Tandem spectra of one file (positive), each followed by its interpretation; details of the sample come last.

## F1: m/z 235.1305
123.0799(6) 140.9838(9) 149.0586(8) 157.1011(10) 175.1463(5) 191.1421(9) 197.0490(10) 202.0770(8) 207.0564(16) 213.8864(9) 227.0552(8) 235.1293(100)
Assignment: Best ion formula, uncertain: C12H20NaO3+. May be an in-source fragment. Retention 4.5 min.

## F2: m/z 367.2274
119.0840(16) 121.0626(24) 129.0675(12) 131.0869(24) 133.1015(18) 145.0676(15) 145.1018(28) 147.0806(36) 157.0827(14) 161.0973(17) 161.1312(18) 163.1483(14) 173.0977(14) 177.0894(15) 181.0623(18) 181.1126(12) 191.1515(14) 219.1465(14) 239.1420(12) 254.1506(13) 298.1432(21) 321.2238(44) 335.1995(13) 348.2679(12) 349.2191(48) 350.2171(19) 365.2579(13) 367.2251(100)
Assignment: Ion formula C24H31O3+; adduct and structure open. A better scan would help confirm this. Retention 4.5 min.

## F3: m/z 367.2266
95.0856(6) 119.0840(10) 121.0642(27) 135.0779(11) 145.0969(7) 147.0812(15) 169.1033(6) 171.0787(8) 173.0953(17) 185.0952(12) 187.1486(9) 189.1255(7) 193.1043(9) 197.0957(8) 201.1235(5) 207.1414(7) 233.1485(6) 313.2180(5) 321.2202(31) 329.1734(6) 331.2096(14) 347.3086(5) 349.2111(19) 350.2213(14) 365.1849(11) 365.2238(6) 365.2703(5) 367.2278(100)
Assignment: Ion formula C24H31O3+; adduct and structure open. Retention 4.6 min.

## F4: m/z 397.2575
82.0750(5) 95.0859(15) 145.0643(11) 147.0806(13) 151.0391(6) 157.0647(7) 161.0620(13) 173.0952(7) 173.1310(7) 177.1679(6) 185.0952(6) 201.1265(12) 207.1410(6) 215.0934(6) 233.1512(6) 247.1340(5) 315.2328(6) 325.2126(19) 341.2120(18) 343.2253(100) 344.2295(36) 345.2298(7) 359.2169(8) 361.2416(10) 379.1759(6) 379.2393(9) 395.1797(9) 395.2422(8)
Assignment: Likely formula C22H36O6 ([M+H]+, ion C22H37O6+). Retention 4.6 min.
Annotated peaks: 343.2253 C22H31O3+ loss of 3 H2O | 201.1265 C14H17O+ loss of C8H20O5 | 185.0952 C13H13O+ | 173.0952 C12H13O+ | 157.0647 C11H9O+ | 151.0391 C8H7O3+ | 147.0806 C10H11O+ | 145.0643 C10H9O+ | 95.0859 C7H11+

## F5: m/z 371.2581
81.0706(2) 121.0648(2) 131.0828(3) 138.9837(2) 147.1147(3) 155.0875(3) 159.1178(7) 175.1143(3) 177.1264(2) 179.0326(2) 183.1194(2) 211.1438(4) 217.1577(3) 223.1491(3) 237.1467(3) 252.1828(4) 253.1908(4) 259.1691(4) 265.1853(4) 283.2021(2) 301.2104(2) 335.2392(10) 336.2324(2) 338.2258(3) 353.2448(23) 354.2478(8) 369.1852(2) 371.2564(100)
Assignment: Ion formula C24H35O3+; adduct and structure open. May be an in-source fragment. Retention 4.6 min.

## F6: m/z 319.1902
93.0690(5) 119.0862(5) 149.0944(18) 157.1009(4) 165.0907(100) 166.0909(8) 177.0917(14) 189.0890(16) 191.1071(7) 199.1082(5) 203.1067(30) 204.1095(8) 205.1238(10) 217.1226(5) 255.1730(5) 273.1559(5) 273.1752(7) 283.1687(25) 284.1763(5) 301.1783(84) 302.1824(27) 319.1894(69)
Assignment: Likely formula C19H26O4 ([M+H]+, ion C19H27O4+). Retention 4.6 min.
Annotated peaks: 319.1894 C19H27O4+ precursor | 301.1783 C19H25O3+ loss of H2O | 283.1687 C19H23O2+ loss of 2 H2O | 255.1730 C18H23O+ loss of CH2O2 + H2O | 217.1226 C14H17O2+ loss of C5H10O2 | 203.1067 C13H15O2+ loss of C6H12O2 | 191.1071 C12H15O2+ loss of C7H12O2 | 165.0907 C10H13O2+ loss of C9H14O2 | 157.1009 C12H13+ loss of C7H14O4 | 119.0862 C9H11+ | 93.0690 C7H9+

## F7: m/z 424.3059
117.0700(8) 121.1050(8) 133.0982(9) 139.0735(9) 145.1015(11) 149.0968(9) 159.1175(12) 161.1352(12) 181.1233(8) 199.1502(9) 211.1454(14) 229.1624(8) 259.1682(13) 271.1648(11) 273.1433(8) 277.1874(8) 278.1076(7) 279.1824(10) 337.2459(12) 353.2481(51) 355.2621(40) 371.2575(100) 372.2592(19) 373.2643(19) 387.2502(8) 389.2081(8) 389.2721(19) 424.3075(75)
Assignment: Low-mass fragments fit 145.1015 C11H13+, 117.0700 C9H9+. Formula candidates: C24H42NO5+ (score 0.38, explains 37%). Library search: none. Retention 4.6 min.

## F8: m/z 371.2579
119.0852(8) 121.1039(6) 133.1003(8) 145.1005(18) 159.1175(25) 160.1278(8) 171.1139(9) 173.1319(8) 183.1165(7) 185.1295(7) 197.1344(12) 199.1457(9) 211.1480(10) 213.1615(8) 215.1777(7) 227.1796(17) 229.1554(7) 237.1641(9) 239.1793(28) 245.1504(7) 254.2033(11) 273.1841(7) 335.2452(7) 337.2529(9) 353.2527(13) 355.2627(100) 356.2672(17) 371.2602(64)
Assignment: Formula candidates: C24H35O3+ (score 0.63, explains 60%). If C24H35O3+: fragment formulas: 273.1841 C18H25O2+, 239.1793 C18H23+, 237.1641 C18H21+, 227.1796 C17H23+, 211.1480 C16H19+, 183.1165 C14H15+, 173.1319 C13H17+, 145.1005 C11H13+, 133.1003 C10H13+, 119.0852 C9H11+. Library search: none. Retention 4.6 min.

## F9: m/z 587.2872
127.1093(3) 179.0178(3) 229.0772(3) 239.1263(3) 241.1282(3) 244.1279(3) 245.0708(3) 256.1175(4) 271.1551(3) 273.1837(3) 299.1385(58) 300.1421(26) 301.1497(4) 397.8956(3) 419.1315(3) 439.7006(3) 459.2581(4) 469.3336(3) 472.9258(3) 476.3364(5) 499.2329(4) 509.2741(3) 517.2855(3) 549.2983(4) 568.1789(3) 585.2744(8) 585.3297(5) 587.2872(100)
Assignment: Best ion formula, uncertain: C33H39N4O6+. Retention 4.6 min.
Structure candidates for C33H38N4O6 [M+H]+, most likely first: CC=C1C(=Cc2[nH]c(C=c3[nH]c(=CC4=NC(=O)C(CC)=C4C)c(C)c3CCC(=O)O)c(CCC(=O)O)c2C)N=C(O)C1C 0.12 | C=Cc1c(CC2=NC(=O)C(CCC(=O)O)=C2C)[nH]c(Cc2[nH]c(CC3=NC(=O)C(CCC(=O)O)=C3C)c(C)c2CC)c1C 0.03 | not listed 0.85
Annotated peaks: 587.2872 C33H39N4O6+ precursor | 499.2329 C29H31N4O4+ loss of C4H8O2 | 301.1497 C12H21N4O5+ | 299.1385 C17H19N2O3+ | 273.1837 C18H25O2+ | 271.1551 C15H19N4O+ | 256.1175 C12H18NO5+ | 245.0708 C16H9N2O+ | 244.1279 C10H18N3O4+ | 241.1282 C10H17N4O3+ | 239.1263 C13H19O4+

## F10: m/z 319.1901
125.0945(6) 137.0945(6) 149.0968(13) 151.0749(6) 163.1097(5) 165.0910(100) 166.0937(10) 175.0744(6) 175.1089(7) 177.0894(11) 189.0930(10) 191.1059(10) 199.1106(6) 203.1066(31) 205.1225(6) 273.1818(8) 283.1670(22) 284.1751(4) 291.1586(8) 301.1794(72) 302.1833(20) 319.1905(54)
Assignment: Likely formula C19H26O4 ([M+H]+, ion C19H27O4+). Retention 4.6 min.
Structure candidates for C19H26O4 [M+H]+, most likely first: Cc1c(C)c2c(c(C)c1O)C=CC(C)(CCCC(C)C(=O)O)O2 (in silico) 0.12 | not listed 0.88
Annotated peaks: 319.1905 C19H27O4+ precursor | 301.1794 C19H25O3+ loss of H2O | 291.1586 C17H23O4+ loss of C2H4 | 205.1225 C13H17O2+ loss of C6H10O2 | 203.1066 C13H15O2+ loss of C6H12O2 | 199.1106 C14H15O+ loss of C5H12O3 | 191.1059 C12H15O2+ loss of C7H12O2 | 175.0744 C11H11O2+ loss of C8H16O2 | 165.0910 C10H13O2+ loss of C9H14O2 | 151.0749 C9H11O2+ loss of C10H16O2

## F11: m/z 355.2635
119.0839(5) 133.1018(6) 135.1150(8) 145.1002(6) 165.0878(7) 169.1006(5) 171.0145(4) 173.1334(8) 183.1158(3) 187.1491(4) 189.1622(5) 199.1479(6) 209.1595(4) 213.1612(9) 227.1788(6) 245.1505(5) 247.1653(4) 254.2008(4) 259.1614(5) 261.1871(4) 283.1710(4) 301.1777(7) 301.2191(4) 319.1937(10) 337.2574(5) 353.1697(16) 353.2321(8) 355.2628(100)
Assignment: Best ion formula, uncertain: C24H35O2+. Retention 4.6 min.

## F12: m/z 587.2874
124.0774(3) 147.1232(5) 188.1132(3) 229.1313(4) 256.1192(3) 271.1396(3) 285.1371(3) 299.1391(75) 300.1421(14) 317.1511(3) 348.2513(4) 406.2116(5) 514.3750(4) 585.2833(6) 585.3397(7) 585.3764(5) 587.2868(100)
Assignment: Best ion formula, uncertain: C33H39N4O6+. Retention 4.6 min.
Annotated peaks: 587.2868 C33H39N4O6+ precursor | 406.2116 C24H28N3O3+ loss of C9H11NO3 | 299.1391 C17H19N2O3+ | 285.1371 C20H17N2+ | 271.1396 C11H19N4O4+ | 147.1232 C5H15N4O+

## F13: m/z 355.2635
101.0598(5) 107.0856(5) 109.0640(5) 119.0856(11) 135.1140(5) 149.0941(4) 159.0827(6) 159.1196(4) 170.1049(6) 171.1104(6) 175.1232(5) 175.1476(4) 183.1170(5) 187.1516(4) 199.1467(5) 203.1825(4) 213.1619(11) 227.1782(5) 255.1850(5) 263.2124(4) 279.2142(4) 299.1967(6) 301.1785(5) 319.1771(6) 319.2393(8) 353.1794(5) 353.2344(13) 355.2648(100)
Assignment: Low-mass fragments fit 119.0856 C9H11+, 107.0856 C8H11+, 101.0598 C5H9O2+. No confident formula. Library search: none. Retention 4.6 min.

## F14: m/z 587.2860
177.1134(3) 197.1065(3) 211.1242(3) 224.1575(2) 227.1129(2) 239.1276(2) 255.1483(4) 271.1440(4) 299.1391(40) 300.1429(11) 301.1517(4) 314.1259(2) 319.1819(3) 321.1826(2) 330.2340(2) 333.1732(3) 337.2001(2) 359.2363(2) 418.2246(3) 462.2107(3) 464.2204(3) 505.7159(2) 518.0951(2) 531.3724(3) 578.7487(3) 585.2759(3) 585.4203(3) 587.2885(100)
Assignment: Best ion formula, uncertain: C33H39N4O6+. Likely class: Tetrapyrroles and derivatives. Retention 4.6 min.
Structure candidates for C33H38N4O6 [M+H]+, most likely first: CC=C1C(=Cc2[nH]c(C=c3[nH]c(=CC4=NC(=O)C(CC)=C4C)c(C)c3CCC(=O)O)c(CCC(=O)O)c2C)N=C(O)C1C 0.14 | C=Cc1c(CC2=NC(=O)C(CCC(=O)O)=C2C)[nH]c(Cc2[nH]c(CC3=NC(=O)C(CCC(=O)O)=C3C)c(C)c2CC)c1C 0.07 | not listed 0.79
Annotated peaks: 587.2885 C33H39N4O6+ precursor | 464.2204 C31H30NO3+ loss of C2H9N3O3 | 359.2363 C26H31O+ | 301.1517 C14H23NO6+• | 299.1391 C17H19N2O3+ | 271.1440 C16H19N2O2+ | 255.1483 C16H19N2O+ | 227.1129 C9H15N4O3+ | 197.1065 C13H13N2+

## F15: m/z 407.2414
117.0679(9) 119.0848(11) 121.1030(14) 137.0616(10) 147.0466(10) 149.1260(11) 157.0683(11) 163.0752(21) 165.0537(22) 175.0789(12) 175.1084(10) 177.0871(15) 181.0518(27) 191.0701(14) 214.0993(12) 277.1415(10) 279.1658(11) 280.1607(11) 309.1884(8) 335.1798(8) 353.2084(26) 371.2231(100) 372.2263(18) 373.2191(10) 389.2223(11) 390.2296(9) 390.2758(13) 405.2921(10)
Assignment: Ion formula C23H35O6+; adduct and structure open. A better scan would help confirm this. Retention 4.7 min.

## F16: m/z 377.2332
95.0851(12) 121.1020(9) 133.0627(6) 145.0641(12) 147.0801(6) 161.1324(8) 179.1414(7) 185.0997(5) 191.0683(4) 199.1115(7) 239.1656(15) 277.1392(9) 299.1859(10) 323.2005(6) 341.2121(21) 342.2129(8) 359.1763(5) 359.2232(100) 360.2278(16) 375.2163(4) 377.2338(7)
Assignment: Best ion formula, uncertain: C22H33O5+. Retention 4.7 min.

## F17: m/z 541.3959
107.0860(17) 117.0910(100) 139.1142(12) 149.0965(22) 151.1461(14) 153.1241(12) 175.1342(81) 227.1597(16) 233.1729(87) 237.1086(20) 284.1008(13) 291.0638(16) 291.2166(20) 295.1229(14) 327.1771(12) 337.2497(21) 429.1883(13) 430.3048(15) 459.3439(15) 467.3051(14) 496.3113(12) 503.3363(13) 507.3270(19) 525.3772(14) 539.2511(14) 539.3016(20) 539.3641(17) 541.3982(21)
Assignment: Ion formula C27H57O10+; adduct and structure open. A better scan would help confirm this. Retention 4.7 min.

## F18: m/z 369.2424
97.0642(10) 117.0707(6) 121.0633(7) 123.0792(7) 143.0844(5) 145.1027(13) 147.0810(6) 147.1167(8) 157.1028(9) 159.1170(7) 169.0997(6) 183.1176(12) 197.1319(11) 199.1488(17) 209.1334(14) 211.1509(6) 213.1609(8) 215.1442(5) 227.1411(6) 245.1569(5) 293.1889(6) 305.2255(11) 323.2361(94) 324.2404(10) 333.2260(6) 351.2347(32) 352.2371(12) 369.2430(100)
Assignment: Ion formula C24H33O3+; adduct and structure open. A better scan would help confirm this. Retention 4.7 min.
Annotated peaks: 369.2430 C24H33O3+ precursor | 323.2361 C23H31O+ loss of CH2O2 | 305.2255 C23H29+ loss of CH2O2 + H2O | 293.1889 C21H25O+ loss of C3H8O2 | 197.1319 C15H17+ loss of C9H16O3 | 159.1170 C12H15+ | 147.1167 C11H15+ | 147.0810 C10H11O+ | 143.0844 C11H11+ | 97.0642 C6H9O+

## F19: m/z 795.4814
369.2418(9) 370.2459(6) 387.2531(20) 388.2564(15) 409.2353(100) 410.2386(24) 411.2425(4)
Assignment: Best ion formula, uncertain: C48H68NaO8+. Likely class: Steroids and steroid derivatives. Retention 4.7 min.
Annotated peaks: 388.2564 C22H37NaO4+• | 387.2531 C24H35O4+ | 369.2418 C24H33O3+

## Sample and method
Species: Homo sapiens
MS platform: maXis
Study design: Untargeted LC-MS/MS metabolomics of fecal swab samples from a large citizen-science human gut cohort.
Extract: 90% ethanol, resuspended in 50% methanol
Material: feces
Clinical group: healthy
Study: AmericanGut3K dataset
Accession: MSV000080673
